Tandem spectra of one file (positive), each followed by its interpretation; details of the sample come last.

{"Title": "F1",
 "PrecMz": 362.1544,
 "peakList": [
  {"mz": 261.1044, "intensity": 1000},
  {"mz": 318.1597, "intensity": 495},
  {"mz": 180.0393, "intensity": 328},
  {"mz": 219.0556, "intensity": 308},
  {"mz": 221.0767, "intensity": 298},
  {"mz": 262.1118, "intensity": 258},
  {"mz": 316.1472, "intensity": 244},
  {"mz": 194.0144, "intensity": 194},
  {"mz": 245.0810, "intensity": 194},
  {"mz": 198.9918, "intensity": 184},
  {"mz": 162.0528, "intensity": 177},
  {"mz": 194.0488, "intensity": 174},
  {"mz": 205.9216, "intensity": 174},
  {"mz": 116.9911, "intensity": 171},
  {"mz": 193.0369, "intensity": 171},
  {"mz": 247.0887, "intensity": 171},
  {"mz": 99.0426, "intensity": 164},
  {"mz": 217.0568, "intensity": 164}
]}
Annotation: [M+H]+ of C18H20FN3O4; best candidate, uncertain: Levofloxacin, CC1COc2c(N3CCN(C)CC3)c(F)cc3c(=O)c(C(=O)O)cn1c23. Confidence 0.61. RT = 3.0 min.
Chance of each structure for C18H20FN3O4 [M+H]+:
- Levofloxacin, CC1COc2c(N3CCN(C)CC3)c(F)cc3c(=O)c(C(=O)O)cn1c23, p=61%
- COc1c(N2CCNCC2)c(F)cc2c(=O)c(C(=O)O)cn(C3CC3)c12, p=6%
- CC1CNCCN1c1c(F)cc2c(=O)c(C(=O)O)cn(C3CC3)c2c1O (in silico), p=3%
- not listed, p=30%
Peak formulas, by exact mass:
- 116.9911 C2HN2O4+
- 162.0528 C9H8NO2+
- 219.0556 C11H8FN2O2+
- 221.0767 C16H10F+
- 245.0810 C14H13O4+
- 316.1472 C17H19FN3O2+ (loss of CH2O2)
- 318.1597 C17H21FN3O2+ (loss of CO2)

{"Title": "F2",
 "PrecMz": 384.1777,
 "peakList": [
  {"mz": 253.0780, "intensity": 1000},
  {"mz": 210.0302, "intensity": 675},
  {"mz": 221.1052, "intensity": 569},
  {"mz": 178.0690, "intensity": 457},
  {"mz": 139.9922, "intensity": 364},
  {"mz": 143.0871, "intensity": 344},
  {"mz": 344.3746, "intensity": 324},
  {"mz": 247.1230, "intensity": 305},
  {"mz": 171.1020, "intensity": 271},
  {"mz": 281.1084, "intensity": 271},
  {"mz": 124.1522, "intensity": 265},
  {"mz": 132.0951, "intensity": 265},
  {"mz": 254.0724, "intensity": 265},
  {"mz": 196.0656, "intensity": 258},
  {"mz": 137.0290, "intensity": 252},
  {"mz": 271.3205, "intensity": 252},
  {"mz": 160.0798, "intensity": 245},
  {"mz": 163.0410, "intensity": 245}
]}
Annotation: [M+H]+ of C21H25N3O2S; best candidate, uncertain: Quetiapine, OCCOCCN1CCN(C2=Nc3ccccc3Sc3ccccc32)CC1. Confidence 0.61. RT = 2.9 min.
Chance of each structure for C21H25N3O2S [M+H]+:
- Quetiapine, OCCOCCN1CCN(C2=Nc3ccccc3Sc3ccccc32)CC1, p=61%
- not listed, p=39%
Peak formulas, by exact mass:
- 143.0871 C8H15S+
- 160.0798 C7H14NOS+
- 178.0690 C10H12NS+
- 221.1052 C15H13N2+
- 253.0780 C15H13N2S+
- 254.0724 C14H12N3S+
- 281.1084 C17H17N2S+

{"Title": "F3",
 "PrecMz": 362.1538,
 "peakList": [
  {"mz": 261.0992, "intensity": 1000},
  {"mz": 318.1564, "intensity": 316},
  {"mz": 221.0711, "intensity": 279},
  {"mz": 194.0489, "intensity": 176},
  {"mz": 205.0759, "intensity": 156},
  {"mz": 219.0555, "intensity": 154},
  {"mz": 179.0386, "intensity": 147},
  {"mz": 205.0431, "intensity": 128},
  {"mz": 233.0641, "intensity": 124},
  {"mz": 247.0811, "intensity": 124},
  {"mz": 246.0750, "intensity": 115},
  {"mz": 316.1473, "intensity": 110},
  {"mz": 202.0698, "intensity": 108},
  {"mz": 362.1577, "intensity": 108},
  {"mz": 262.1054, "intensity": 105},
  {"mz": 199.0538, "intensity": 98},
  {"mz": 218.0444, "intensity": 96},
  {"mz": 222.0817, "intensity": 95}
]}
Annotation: [M+H]+ of C18H20FN3O4, probably Levofloxacin, CC1COc2c(N3CCN(C)CC3)c(F)cc3c(=O)c(C(=O)O)cn1c23. Confidence 0.77. RT = 3.0 min.
Chance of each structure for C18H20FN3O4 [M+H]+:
- Levofloxacin, CC1COc2c(N3CCN(C)CC3)c(F)cc3c(=O)c(C(=O)O)cn1c23, p=77%
- CC1C(C(=O)O)Oc2c(N3CCN(C)CC3)c(F)cc3c(=O)ccn1c23, p=9%
- not listed, p=14%
Peak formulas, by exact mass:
- 205.0759 C11H10FN2O+
- 218.0444 C11H8NO4+
- 219.0555 C11H8FN2O2+
- 221.0711 C11H10FN2O2+
- 246.0750 C13H12NO4+
- 316.1473 C17H19FN3O2+ (loss of CH2O2)

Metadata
Instrument: maXis
Dose: 10 µM
Extract: methanol
Run type: standard
Dataset: NIH Pharmacologically Active Library
